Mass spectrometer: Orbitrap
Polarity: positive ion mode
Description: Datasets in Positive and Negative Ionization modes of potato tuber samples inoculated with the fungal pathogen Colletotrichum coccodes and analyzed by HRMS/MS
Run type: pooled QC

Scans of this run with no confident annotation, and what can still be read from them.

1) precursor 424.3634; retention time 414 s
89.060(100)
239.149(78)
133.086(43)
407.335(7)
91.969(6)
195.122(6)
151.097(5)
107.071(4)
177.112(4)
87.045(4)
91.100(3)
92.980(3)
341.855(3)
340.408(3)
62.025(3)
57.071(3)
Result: [M+NH4]+ of C22H46O6; probably Laureth-5, CCCCCCCCCCCCOCCOCCOCCOCCOCCO or a near isomer. Likely class: Organooxygen compounds. Confidence 0.77.
Peak formulas, by exact mass: 407.335: C22H47O6+ (NH3 lost) | 239.149: C10H23O6+ (C12H27N lost) | 195.122: C8H19O5+ | 151.097: C6H15O4+ | 107.071: C4H11O3+
Possible structures for C22H46O6 [M+NH4]+ (probability): Laureth-5, CCCCCCCCCCCCOCCOCCOCCOCCOCCO, p=48% | CCCCCCCCCCC(C)OCCOCCOCCOCCOCCO, p=17% | CCCCCCCCCC(CC)OCCOCCOCCOCCOCCO, p=9% | CCCCCCCC(CCCC)OCCOCCOCCOCCOCCO, p=4% | other, p=22%

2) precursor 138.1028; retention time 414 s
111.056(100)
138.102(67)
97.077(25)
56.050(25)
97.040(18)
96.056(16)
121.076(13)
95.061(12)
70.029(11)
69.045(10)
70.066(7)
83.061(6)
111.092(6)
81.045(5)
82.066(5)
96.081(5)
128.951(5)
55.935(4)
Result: Likely formula C7H11N3 ([M+H]+, ion C7H12N3+).

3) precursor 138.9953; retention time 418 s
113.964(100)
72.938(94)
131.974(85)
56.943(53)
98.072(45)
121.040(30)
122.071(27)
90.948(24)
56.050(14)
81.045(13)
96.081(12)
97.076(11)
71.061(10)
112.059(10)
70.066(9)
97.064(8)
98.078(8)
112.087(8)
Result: Likely inorganic or metal-containing ion. Confidence 0.80.

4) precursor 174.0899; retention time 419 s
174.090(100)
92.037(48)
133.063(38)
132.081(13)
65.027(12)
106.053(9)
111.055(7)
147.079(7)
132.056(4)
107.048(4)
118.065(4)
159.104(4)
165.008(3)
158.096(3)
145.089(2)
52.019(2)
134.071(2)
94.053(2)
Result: Neutral losses: HCN to 147.079. By mass alone: 158.096 C11H12N+, 132.081 C9H10N+, 132.056 C7H6N3+, 118.065 C8H8N+, 52.019 C3H2N+. Formula: undetermined. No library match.

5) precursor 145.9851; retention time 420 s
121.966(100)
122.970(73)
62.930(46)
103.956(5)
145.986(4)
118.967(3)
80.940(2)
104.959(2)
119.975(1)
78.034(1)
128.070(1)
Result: Likely inorganic or metal-containing ion. Confidence 0.80.

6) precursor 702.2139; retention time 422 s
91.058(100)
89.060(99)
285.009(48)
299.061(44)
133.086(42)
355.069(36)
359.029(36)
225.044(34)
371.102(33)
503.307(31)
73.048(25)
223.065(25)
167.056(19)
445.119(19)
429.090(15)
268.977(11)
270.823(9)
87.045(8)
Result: Likely siloxane background ion. Confidence 0.95.

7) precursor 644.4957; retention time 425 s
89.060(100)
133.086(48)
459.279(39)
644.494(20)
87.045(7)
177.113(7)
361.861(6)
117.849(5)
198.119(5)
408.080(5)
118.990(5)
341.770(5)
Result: Likely formula C32H66O11 ([M+NH4]+, ion C32H70NO11+). Likely class: Organooxygen compounds. Confidence 0.88.
Peak formulas, by exact mass: 644.494: C32H70NO11+ (precursor) | 459.279: C20H43O11+ (C12H27N lost) | 177.113: C8H17O4+ | 133.086: C6H13O3+ | 89.060: C4H9O2+ | 87.045: C4H7O2+
Possible structures for C32H66O11 [M+NH4]+ (probability): CCCCCCCCCCCCOCCOCCOCCOCCOCCOCCOCCOCCOCCOCCO, p=37% | CC(C)CC(C)CC(CC(C)C)OCCOCCOCCOCCOCCOCCOCCOCCOCCOCCO, p=6% | CCCCCCCCCCC(C)OCCOCCOCCOCCOCCOCCOCCOCCOCCOCCO (in silico), p=4% | other, p=53%

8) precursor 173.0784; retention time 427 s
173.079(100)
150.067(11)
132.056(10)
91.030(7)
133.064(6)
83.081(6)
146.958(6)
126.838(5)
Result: The ion is C6H14NaO4+. This ion alone may not settle the call.
